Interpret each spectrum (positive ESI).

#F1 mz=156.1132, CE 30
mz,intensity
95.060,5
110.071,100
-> Ion C7H14N3O+, likely [M+H]+ of C7H13N3O; structure open. Confidence 0.89. The spectrum may be mixed. Eluted at 568 s.
Peak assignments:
- 95.060 = C5H7N2+ (loss of C2H7NO)
- 110.071 = C5H8N3+ (loss of C2H6O)

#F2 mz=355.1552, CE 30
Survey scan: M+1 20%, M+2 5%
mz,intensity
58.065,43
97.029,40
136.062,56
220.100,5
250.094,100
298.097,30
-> [M]+ of C14H23N6O3S, probably S-Adenosylmethioninamine, C[S+](CCCN)CC1OC(n2cnc3c(N)ncnc32)C(O)C1O. Class: 5'-deoxyribonucleosides. Confidence 0.82. Eluted at 569 s.
Chance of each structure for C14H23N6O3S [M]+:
- 82% S-Adenosylmethioninamine, C[S+](CCCN)CC1OC(n2cnc3c(N)ncnc32)C(O)C1O
- 18% other
Peak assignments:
- 58.065 = C3H8N+
- 97.029 = C5H5O2+
- 136.062 = C5H6N5+ protonated adenine
- 220.100 = C9H18NO3S+
- 250.094 = C10H12N5O3+ (*CC1OC(n2cnc3c(N)ncnc32)C(O)C1O)
- 298.097 = C11H16N5O3S+ (loss of C3H7N)

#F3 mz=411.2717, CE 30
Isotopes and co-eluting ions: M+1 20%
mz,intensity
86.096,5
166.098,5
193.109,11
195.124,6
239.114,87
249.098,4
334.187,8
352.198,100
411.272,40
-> Best ion formula, uncertain: C19H35N6O4+. Confidence 0.58. Eluted at 570 s.
Peak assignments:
- 86.096 = C5H12N+
- 166.098 = C8H12N3O+
- 193.109 = C9H13N4O+
- 195.124 = C9H15N4O+
- 239.114 = C10H15N4O3+
- 334.187 = C16H24N5O3+ (loss of C3H11NO)
- 352.198 = C16H26N5O4+ (loss of C3H9N)
- 411.272 = precursor

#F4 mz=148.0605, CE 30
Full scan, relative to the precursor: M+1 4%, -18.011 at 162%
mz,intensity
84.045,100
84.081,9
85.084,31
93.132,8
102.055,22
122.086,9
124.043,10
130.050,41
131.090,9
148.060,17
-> [M+H]+ of C5H9NO4, probably glutamic acid, NC(CCC(=O)O)C(=O)O. Class: Carboxylic acids and derivatives. Confidence 0.89. Eluted at 571 s.
Chance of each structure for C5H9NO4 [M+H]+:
- 89% glutamic acid, NC(CCC(=O)O)C(=O)O
- 11% other
Peak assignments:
- 84.045 = C4H6NO+ (loss of CH2O2 + H2O)
- 102.055 = C4H8NO2+ (loss of CH2O2)
- 130.050 = C5H8NO3+ (loss of H2O)
- 148.060 = precursor

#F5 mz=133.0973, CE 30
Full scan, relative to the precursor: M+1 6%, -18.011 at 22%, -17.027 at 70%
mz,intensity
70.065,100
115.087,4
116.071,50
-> [M+H]+ of C5H12N2O2, probably Ornithine, NCCCC(N)C(=O)O. Class: Carboxylic acids and derivatives. Confidence 0.83. Eluted at 572 s.
Chance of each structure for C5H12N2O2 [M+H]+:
- 83% Ornithine, NCCCC(N)C(=O)O
- 17% other
Peak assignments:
- 70.065 = C4H8N+ (loss of CH5NO2)
- 115.087 = C5H11N2O+ (loss of H2O)
- 116.071 = C5H10NO2+ (loss of NH3)

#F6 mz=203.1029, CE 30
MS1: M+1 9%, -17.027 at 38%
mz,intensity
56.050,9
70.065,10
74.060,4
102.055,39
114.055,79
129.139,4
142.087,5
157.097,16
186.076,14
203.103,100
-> [M+H]+ of C8H14N2O4; best candidate, uncertain: 1-(3-amino-3-carboxypropyl)azetidine-2-carboxylic acid, NC(CCN1CCC1C(=O)O)C(=O)O. Class: Carboxylic acids and derivatives. Confidence 0.53. Eluted at 573 s.
Chance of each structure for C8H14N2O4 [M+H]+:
- 53% 1-(3-amino-3-carboxypropyl)azetidine-2-carboxylic acid, NC(CCN1CCC1C(=O)O)C(=O)O
- 47% other
Peak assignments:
- 56.050 = C3H6N+
- 70.065 = C4H8N+
- 74.060 = C3H8NO+
- 102.055 = C4H8NO2+
- 114.055 = C5H8NO2+ (loss of C3H7NO2)
- 142.087 = C7H12NO2+ (loss of CH3NO2)
- 157.097 = C7H13N2O2+ (loss of CH2O2)
- 186.076 = C8H12NO4+ (loss of NH3)
- 203.103 = precursor

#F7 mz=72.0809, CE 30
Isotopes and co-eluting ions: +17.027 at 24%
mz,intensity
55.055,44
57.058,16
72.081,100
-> Composition C4H10N+; not identified further. Possibly formed in the source. Confidence 1.00. Eluted at 573 s.
Peak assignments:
- 55.055 = C4H7+ (loss of NH3)
- 72.081 = precursor

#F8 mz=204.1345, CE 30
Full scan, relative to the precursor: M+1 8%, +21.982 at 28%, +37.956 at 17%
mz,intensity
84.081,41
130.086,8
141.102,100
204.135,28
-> [M+H]+ of C8H17N3O3; best candidate, uncertain: N(6)-glycyl-lysine, NCC(=O)NCCCCC(N)C(=O)O. Class: Carboxylic acids and derivatives. Confidence 0.51. Eluted at 575 s.
Chance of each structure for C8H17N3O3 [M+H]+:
- 51% N(6)-glycyl-lysine, NCC(=O)NCCCCC(N)C(=O)O
- 49% other
Peak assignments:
- 84.081 = C5H10N+
- 130.086 = C6H12NO2+ (loss of C2H6N2O)
- 141.102 = C7H13N2O+ (loss of CH5NO2)
- 204.135 = precursor

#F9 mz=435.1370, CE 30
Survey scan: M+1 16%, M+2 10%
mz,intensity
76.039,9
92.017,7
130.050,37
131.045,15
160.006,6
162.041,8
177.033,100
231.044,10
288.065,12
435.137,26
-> Tentative formulas, best first: C16H27N4O6S2+ (100% of fragment height). The first would be C16H26N4O6S2 as [M+H]+. If C16H27N4O6S2+: fragment formulas: 288.065 C10H14N3O5S+, 160.006 C5H6NO3S+, 131.045 C4H7N2O3+, 130.050 C5H8NO3+, 92.017 C2H6NOS+, 76.039 C2H6NO2+. Eluted at 576 s.

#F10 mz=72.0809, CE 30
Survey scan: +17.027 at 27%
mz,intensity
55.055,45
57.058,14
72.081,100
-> Composition C4H10N+; not identified further. Possibly formed in the source. Confidence 1.00. Eluted at 577 s.
Peak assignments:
- 55.055 = C4H7+ (loss of NH3)
- 72.081 = precursor

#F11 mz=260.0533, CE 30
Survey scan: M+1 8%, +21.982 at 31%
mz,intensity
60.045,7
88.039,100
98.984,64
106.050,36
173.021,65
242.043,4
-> [M+H]+ of C6H14NO8P, probably glycero-3-phosphoserine, NC(COP(=O)(O)OCC(O)CO)C(=O)O. Class: Glycerophospholipids. Confidence 0.75. Eluted at 577 s.
Chance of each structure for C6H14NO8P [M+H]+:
- 75% glycero-3-phosphoserine, NC(COP(=O)(O)OCC(O)CO)C(=O)O
- 5% NC(COP(=O)(O)OC(CO)CO)C(=O)O
- 20% other
Peak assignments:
- 60.045 = C2H6NO+
- 88.039 = C3H6NO2+
- 98.984 = H4O4P+
- 106.050 = C3H8NO3+
- 173.021 = C3H10O6P+ (loss of C3H5NO2)
- 242.043 = C6H13NO7P+ (loss of H2O)

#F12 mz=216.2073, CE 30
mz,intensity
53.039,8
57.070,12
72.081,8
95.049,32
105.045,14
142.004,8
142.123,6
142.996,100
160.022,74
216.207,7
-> Best ion formula, uncertain: C11H26N3O+. Some main peaks are unassigned, so the spectrum may be mixed. The spectrum may be mixed. Eluted at 578 s.

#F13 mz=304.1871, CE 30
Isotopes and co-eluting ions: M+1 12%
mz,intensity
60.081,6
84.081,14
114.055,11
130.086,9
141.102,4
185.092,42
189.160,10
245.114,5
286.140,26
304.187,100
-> Best ion formula, uncertain: C13H26N3O5+. Confidence 0.81. Eluted at 579 s.
Peak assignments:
- 60.081 = C3H10N+
- 84.081 = C5H10N+
- 114.055 = C5H8NO2+
- 130.086 = C6H12NO2+
- 141.102 = C7H13N2O+
- 185.092 = C8H13N2O3+
- 189.160 = C9H21N2O2+
- 245.114 = C10H17N2O5+ (loss of C3H9N)
- 304.187 = precursor

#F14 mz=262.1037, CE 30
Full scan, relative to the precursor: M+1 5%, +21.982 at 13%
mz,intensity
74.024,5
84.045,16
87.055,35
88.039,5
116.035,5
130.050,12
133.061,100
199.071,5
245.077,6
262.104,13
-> [M+H]+ of C9H15N3O6, probably gamma-Glutamylasparagine, NC(=O)CC(NC(=O)CCC(N)C(=O)O)C(=O)O. Class: Carboxylic acids and derivatives. Confidence 0.72. Eluted at 580 s.
Chance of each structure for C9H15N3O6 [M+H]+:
- 72% gamma-Glutamylasparagine, NC(=O)CC(NC(=O)CCC(N)C(=O)O)C(=O)O
- 3% glu-asn, NC(=O)CC(NC(=O)C(N)CCC(=O)O)C(=O)O
- 25% other
Peak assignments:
- 74.024 = C2H4NO2+
- 84.045 = C4H6NO+
- 87.055 = C3H7N2O+
- 88.039 = C3H6NO2+
- 116.035 = C4H6NO3+ (*C(CC(N)=O)C(=O)O)
- 130.050 = C5H8NO3+ (*C(=O)CCC(N)C(=O)O)
- 133.061 = C4H9N2O3+ (*NC(CC(N)=O)C(=O)O)
- 199.071 = C8H11N2O4+ (loss of CH5NO2)
- 245.077 = C9H13N2O6+ (loss of NH3)
- 262.104 = precursor

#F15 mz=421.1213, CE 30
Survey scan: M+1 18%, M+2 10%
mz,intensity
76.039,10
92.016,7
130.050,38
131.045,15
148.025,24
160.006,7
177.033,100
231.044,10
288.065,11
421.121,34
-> Tentative formulas, best first: C15H25N4O6S2+ (100% of fragment height). The first would be C15H24N4O6S2 as [M+H]+. If C15H25N4O6S2+: peaks explained: 288.065 C10H14N3O5S+, 231.044 C8H11N2O4S+, 160.006 C5H6NO3S+, 131.045 C4H7N2O3+, 130.050 C5H8NO3+, 92.016 C2H6NOS+, 76.039 C2H6NO2+. Eluted at 580 s.

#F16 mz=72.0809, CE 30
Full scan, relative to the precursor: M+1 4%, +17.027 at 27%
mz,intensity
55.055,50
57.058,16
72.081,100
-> Composition C4H10N+; not identified further. Possibly formed in the source. Confidence 1.00. Eluted at 581 s.
Peak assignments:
- 55.055 = C4H7+ (loss of NH3)
- 72.081 = precursor

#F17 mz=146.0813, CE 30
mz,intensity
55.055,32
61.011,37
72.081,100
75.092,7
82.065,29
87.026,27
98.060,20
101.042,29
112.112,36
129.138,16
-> Ion C6H12NO3+, likely [M+H]+ of C6H11NO3; structure open. Class: Carboxylic acids and derivatives. Confidence 0.88. The spectrum may be mixed. Eluted at 582 s.
Chance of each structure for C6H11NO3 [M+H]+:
- 7% 2-formamido-3-methylbutanoic acid, CC(C)C(NC=O)C(=O)O
- 5% 3-amino-4-methyl-2-oxopentanoic acid, CC(C)C(N)C(=O)C(=O)O
- 4% N-Isobutyrylglycine, CC(C)C(=O)NCC(=O)O
- 84% other
Peak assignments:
- 55.055 = C4H7+ (loss of C2H5NO3)
- 72.081 = C4H10N+ (loss of C2H2O3)
- 82.065 = C5H8N+ (loss of CH2O2 + H2O)
- 98.060 = C5H8NO+ (loss of CH4O2)

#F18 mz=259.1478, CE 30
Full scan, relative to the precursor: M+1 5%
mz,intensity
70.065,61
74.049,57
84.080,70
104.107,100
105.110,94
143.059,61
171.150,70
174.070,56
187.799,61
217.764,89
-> Best ion formula, uncertain: C12H23N2O2S+. A better scan would help confirm this. Eluted at 583 s.

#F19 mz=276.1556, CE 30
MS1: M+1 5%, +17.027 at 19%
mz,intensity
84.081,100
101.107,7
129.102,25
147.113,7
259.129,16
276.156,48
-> Tentatively lysylglutamic acid, NCCCCC(N)C(=O)NC(CCC(=O)O)C(=O)O or a related isomer (C11H21N3O5, [M+H]+). Class: Carboxylic acids and derivatives. Confidence 0.53. Eluted at 583 s.
Chance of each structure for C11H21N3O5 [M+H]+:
- 53% lysylglutamic acid, NCCCCC(N)C(=O)NC(CCC(=O)O)C(=O)O
- 3% gamma-Glutamyllysine, NCCCCC(NC(=O)CCC(N)C(=O)O)C(=O)O
- 44% other
Peak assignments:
- 84.081 = C5H10N+
- 101.107 = C5H13N2+
- 129.102 = C6H13N2O+
- 147.113 = C6H15N2O2+
- 259.129 = C11H19N2O5+ (loss of NH3)
- 276.156 = precursor

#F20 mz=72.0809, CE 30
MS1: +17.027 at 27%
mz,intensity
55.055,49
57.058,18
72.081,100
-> Composition C4H10N+; not identified further. Possibly formed in the source. Confidence 1.00. Eluted at 584 s.
Peak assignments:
- 55.055 = C4H7+ (loss of NH3)
- 72.081 = precursor

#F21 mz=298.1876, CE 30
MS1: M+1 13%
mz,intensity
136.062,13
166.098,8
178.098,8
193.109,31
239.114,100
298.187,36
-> Best ion formula, uncertain: C13H24N5O3+. Class: Carboxylic acids and derivatives. Confidence 0.76. Eluted at 585 s.
Chance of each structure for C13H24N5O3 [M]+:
- 26% Diphthamide, C[N+](C)(C)C(CCc1nc(CC(N)C(=O)O)c[nH]1)C(N)=O
- 74% other
Peak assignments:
- 136.062 = C5H6N5+
- 166.098 = C8H12N3O+
- 178.098 = C9H12N3O+
- 193.109 = C9H13N4O+
- 239.114 = C10H15N4O3+ (loss of C3H9N)
- 298.187 = precursor

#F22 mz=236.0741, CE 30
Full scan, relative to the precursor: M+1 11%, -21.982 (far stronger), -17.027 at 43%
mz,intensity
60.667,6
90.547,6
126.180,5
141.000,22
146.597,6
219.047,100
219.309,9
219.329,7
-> C12H10O2S, seen as [M+NH4]+; assigned to Diphenylsulfone, O=S(=O)(c1ccccc1)c1ccccc1. Class: Benzene and substituted derivatives. Confidence 0.95. Eluted at 586 s.
Chance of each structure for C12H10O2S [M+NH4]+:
- 95% Diphenylsulfone, O=S(=O)(c1ccccc1)c1ccccc1
- 5% other
Peak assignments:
- 141.000 = C6H5O2S+ (*S(=O)(=O)c1ccccc1)
- 219.047 = C12H11O2S+ (loss of NH3)

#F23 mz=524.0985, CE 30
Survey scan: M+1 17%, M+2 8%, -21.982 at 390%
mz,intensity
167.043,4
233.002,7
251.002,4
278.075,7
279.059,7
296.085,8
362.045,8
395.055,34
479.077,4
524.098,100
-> Ion C16H27N3NaO11S2+, likely [M+Na]+ of C16H27N3O11S2; structure open. Class: Carboxylic acids and derivatives. Confidence 0.89. Eluted at 587 s.
Chance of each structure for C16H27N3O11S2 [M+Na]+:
- 22% NC(CCC(=O)NC(CSSC1OC(CO)C(O)C(O)C1O)C(=O)NCC(=O)O)C(=O)O (in silico)
- 78% other
Peak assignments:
- 167.043 = C5H8N2NaO3+
- 395.055 = C11H20N2NaO8S2+
- 479.077 = C15H24N2NaO10S2+ (loss of CH3NO)
- 524.098 = precursor

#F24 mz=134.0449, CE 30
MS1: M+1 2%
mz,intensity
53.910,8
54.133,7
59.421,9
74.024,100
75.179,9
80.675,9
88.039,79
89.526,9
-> Tentatively Aspartic acid, NC(CC(=O)O)C(=O)O or a related isomer (C4H7NO4, [M+H]+). Class: Carboxylic acids and derivatives. Confidence 0.52. Eluted at 587 s.
Chance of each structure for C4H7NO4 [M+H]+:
- 48% Aspartic acid, NC(CC(=O)O)C(=O)O
- 5% 2-(formyloxymethylamino)acetic acid, O=COCNCC(=O)O
- 47% other
Peak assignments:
- 74.024 = C2H4NO2+ (loss of C2H4O2)
- 88.039 = C3H6NO2+ (loss of CH2O2)

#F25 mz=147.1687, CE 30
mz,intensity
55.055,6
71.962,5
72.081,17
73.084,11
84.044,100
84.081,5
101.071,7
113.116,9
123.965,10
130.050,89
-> Composition C7H20N3+; not identified further. What was isolated is the M+1 isotope of that ion. The spectrum may be mixed. Eluted at 588 s.

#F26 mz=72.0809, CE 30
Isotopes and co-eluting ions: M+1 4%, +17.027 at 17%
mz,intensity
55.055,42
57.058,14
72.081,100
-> Composition C4H10N+; not identified further. Possibly formed in the source. Confidence 1.00. Eluted at 588 s.
Peak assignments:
- 55.055 = C4H7+ (loss of NH3)
- 72.081 = precursor

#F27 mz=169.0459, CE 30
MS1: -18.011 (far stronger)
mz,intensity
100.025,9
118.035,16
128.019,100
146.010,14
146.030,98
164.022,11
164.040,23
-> Probably not a sample metabolite as such: magnesium adduct ion, MgC5H9N2O3+. Confidence 0.69. Eluted at 589 s.

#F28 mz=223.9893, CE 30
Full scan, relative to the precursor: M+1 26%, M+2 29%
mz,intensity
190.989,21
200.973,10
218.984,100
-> Likely metal adduct ion. Confidence 0.58. Eluted at 589 s.

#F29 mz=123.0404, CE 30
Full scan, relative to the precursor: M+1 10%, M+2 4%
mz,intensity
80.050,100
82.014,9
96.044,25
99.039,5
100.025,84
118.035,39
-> Probably not a sample metabolite as such: magnesium adduct ion, MgC4H7N2O+. Confidence 0.57. Eluted at 589 s.

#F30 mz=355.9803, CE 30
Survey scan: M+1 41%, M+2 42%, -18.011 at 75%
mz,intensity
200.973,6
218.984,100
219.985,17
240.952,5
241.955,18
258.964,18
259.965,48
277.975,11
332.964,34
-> Likely inorganic or metal-containing ion. Confidence 0.80. Eluted at 590 s.

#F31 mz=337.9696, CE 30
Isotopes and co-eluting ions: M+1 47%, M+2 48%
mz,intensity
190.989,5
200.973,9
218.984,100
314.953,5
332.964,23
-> Likely inorganic or metal-containing ion. Confidence 0.80. Eluted at 590 s.

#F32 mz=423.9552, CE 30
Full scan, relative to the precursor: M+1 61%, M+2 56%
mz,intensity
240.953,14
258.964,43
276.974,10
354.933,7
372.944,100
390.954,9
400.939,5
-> Likely inorganic or metal-containing ion. Confidence 0.80. Eluted at 590 s.

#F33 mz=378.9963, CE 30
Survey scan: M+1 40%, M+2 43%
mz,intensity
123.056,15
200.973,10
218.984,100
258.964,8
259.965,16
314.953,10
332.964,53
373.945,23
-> Likely inorganic or metal-containing ion. Confidence 0.80. Eluted at 590 s.

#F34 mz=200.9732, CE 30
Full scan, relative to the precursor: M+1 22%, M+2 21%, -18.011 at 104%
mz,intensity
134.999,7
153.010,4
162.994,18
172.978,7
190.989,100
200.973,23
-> Probably not a sample metabolite as such: calcium adduct ion, CaC8H3NO3+. Confidence 0.93. Eluted at 590 s.

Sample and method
Sample origin: Arabidopsis thaliana
Mass spectrometer: Thermo Q Exactive HF hybrid Orbitrap
Material: plant tissue
Method: HILIC amide, positive mode
Dataset: Arabidopsis Nit1 knockout metabolomics
